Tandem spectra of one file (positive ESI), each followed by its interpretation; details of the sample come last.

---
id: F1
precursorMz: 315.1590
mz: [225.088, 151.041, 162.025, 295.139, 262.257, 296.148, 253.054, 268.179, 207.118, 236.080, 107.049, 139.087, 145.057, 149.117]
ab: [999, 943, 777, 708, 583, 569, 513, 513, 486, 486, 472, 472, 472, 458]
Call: Composition C19H23O4+; not identified further. A better scan would help confirm this. Much of the strong signal is not assigned to this ion. RT = 167 s

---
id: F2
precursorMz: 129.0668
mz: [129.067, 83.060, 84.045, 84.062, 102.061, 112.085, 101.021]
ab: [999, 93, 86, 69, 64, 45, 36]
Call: Tentative composition C5H9N2O2+. May be an in-source fragment. RT = 170 s

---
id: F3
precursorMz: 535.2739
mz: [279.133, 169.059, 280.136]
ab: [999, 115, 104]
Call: Tentative composition C24H40N4NaO8+. Likely class: Carboxylic acids and derivatives. RT = 169 s

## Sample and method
Sample origin: Homo sapiens
MS platform: maXis
Preparation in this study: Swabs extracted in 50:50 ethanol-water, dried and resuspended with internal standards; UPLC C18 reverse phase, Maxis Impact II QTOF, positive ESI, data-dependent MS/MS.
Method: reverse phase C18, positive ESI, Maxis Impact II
Material: skin swab, armpit
Clinical group: healthy
Time: Week 10
Data set: Lululemon clothes study
